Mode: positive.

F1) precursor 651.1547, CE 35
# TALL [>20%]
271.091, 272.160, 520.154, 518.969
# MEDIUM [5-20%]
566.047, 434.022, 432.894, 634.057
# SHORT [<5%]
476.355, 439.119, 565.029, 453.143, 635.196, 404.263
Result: Ion formula C29H31O17+; adduct and structure open. A better scan would help confirm this. RT 4339 s.

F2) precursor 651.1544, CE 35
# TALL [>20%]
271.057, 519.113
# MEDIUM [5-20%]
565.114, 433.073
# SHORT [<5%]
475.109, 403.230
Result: Ion formula C29H31O17+; adduct and structure open. A better scan would help confirm this. Some main peaks are unassigned, so the spectrum may be mixed. RT 4340 s.

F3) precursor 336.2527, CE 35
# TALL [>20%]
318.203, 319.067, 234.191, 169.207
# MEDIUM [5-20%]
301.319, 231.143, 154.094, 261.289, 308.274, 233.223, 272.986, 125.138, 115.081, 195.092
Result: Best ion formula, uncertain: C20H34NO3+. Some main peaks are unassigned, so the spectrum may be mixed. RT 4341 s.

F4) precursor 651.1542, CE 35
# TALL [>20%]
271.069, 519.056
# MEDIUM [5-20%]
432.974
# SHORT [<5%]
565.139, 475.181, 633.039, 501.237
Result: Ion formula C29H31O17+; adduct and structure open. A better scan would help confirm this. Some main peaks are unassigned, so the spectrum may be mixed. RT 4342 s.

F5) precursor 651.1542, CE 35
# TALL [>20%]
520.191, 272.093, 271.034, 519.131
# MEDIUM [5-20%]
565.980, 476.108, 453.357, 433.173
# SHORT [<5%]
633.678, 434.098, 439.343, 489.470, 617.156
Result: Ion formula C29H31O17+; adduct and structure open. A better scan would help confirm this. Some main peaks are unassigned, so the spectrum may be mixed. RT 4343 s.

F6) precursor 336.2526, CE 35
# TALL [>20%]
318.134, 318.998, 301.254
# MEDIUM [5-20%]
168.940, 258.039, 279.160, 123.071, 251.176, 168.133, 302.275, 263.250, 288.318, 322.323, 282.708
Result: Best ion formula, uncertain: C20H34NO3+. Some main peaks are unassigned, so the spectrum may be mixed. RT 4345 s.

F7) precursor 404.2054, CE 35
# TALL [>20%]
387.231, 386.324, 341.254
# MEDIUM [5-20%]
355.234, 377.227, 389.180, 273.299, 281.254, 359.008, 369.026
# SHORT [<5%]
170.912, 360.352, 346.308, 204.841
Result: Ion formula C22H30NO6+; adduct and structure open. A better scan would help confirm this. Some main peaks are unassigned, so the spectrum may be mixed. RT 4346 s.

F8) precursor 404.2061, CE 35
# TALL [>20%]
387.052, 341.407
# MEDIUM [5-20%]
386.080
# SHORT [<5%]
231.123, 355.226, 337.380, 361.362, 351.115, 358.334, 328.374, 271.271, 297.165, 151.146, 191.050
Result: Ion formula C22H30NO6+; adduct and structure open. A better scan would help confirm this. Some main peaks are unassigned, so the spectrum may be mixed. RT 4347 s.

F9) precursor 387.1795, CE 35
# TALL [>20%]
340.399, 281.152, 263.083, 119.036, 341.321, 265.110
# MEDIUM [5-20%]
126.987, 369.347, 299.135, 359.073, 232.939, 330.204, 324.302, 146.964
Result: Best ion formula, uncertain: C22H27O6+. Some main peaks are unassigned, so the spectrum may be mixed. RT 4348 s.

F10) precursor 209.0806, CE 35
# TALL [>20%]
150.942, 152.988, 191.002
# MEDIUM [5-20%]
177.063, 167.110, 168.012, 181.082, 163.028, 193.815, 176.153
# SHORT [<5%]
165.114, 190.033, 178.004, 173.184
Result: Best ion formula, uncertain: C11H13O4+. A better scan would help confirm this. Some main peaks are unassigned, so the spectrum may be mixed. RT 4363 s.

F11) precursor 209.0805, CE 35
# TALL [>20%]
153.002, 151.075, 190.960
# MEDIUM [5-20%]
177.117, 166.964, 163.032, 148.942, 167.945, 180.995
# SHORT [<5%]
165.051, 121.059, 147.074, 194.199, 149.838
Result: Best ion formula, uncertain: C11H13O4+. A better scan would help confirm this. Some main peaks are unassigned, so the spectrum may be mixed. RT 4365 s.

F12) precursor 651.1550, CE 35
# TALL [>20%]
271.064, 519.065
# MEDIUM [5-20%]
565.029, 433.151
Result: Ion formula C29H31O17+; adduct and structure open. A better scan would help confirm this. RT 4367 s.

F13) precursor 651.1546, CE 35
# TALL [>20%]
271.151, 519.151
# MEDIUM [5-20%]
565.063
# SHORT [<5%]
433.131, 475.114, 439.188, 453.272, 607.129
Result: Ion formula C29H31O17+; adduct and structure open. A better scan would help confirm this. RT 4369 s.

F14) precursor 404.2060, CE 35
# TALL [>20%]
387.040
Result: Best ion formula, uncertain: C22H30NO6+. This ion alone may not settle the call. Some main peaks are unassigned, so the spectrum may be mixed. RT 4371 s.

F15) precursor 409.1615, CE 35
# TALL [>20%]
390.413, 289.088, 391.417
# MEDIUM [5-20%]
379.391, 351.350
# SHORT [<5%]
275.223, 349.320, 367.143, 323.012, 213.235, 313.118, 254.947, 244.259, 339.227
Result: Best ion formula, uncertain: C22H26NaO6+. This ion alone may not settle the call. Some main peaks are unassigned, so the spectrum may be mixed. The spectrum may be mixed. RT 4372 s.

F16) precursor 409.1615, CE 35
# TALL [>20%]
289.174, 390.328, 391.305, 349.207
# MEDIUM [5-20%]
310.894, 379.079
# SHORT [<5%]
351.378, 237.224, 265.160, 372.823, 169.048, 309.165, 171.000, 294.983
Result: Best ion formula, uncertain: C22H26NaO6+. This ion alone may not settle the call. Some main peaks are unassigned, so the spectrum may be mixed. RT 4374 s.

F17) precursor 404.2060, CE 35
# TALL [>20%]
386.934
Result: Best ion formula, uncertain: C22H30NO6+. This ion alone may not settle the call. Some main peaks are unassigned, so the spectrum may be mixed. RT 4375 s.

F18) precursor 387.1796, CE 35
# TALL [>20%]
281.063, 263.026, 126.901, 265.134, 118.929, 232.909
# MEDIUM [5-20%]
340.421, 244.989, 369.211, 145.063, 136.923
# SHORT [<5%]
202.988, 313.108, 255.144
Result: Best ion formula, uncertain: C22H27O6+. A better scan would help confirm this. Some main peaks are unassigned, so the spectrum may be mixed. RT 4375 s.

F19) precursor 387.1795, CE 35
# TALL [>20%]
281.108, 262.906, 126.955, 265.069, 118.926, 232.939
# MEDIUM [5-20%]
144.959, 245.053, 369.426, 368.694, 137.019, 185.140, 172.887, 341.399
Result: Best ion formula, uncertain: C22H27O6+. A better scan would help confirm this. Some main peaks are unassigned, so the spectrum may be mixed. RT 4377 s.

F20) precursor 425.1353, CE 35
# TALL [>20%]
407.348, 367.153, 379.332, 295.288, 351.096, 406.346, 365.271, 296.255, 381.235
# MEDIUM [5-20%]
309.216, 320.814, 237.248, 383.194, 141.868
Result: Best ion formula, uncertain: C22H26KO6+. This ion alone may not settle the call. Some main peaks are unassigned, so the spectrum may be mixed. RT 4378 s.

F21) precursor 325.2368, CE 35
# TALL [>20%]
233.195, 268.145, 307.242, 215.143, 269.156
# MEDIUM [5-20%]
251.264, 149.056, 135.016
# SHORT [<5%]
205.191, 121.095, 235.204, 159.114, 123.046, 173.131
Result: Ion formula C19H33O4+; adduct and structure open. A better scan would help confirm this. Some main peaks are unassigned, so the spectrum may be mixed. RT 4382 s.

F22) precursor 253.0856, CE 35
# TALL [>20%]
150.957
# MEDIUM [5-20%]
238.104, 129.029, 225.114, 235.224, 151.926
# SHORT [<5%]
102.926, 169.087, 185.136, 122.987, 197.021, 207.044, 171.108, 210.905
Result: Ion formula C16H13O3+; adduct and structure open. A better scan would help confirm this. Some main peaks are unassigned, so the spectrum may be mixed. RT 4383 s.

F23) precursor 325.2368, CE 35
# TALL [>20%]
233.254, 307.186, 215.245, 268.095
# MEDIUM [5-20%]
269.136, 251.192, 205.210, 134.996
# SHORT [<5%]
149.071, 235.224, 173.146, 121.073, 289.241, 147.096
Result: Ion formula C19H33O4+; adduct and structure open. A better scan would help confirm this. Some main peaks are unassigned, so the spectrum may be mixed. RT 4384 s.

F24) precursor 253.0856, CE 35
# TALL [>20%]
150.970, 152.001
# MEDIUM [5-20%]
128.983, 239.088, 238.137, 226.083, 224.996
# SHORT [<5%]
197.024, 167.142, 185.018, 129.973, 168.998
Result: Formula candidates: C8H17N2O5S+, score 0.14. RT 4387 s.

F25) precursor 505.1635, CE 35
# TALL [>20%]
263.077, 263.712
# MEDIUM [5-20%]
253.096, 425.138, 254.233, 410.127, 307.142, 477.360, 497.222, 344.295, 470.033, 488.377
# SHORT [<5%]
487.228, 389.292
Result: Formula candidates: C24H29N2O8S+, score 0.09. RT 4397 s.

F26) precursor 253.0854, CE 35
# TALL [>20%]
151.039 [C8H7O3+ loss of C8H6], 237.994
# MEDIUM [5-20%]
225.054 [C14H9O3+ loss of C2H4], 128.903, 102.879, 179.105, 197.228
# SHORT [<5%]
151.961, 167.106, 165.000, 169.104, 129.835
Result: Likely formula C16H12O3 ([M+H]+, ion C16H13O3+). A better scan would help confirm this. Confidence 0.90. RT 4406 s.

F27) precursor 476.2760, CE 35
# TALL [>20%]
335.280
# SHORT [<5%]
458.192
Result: Ion formula C23H43NO7P+; adduct and structure open. A better scan would help confirm this. RT 4411 s.

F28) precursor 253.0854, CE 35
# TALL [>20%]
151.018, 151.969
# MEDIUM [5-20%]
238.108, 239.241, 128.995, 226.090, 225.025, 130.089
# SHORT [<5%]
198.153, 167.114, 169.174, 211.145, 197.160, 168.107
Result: Likely formula C16H12O3 ([M+H]+, ion C16H13O3+). A better scan would help confirm this. Confidence 0.90. RT 4413 s.

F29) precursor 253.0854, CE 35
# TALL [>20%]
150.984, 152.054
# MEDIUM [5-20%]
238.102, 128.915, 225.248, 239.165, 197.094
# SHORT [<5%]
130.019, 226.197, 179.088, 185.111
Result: Ion formula C16H13O3+; adduct and structure open. A better scan would help confirm this. RT 4416 s.

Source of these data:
Listed for the study as a whole: Petroselinum crispum, blank sample
Instrument: LTQ-FT (Thermo Fisher Scientific)
Sample: treatment: greenhouse grown, 34S labeled; organism: Petroselinum crispum; cultivar: Paramount; tissue: shoot
Dataset: LC-MS analysis of parsley
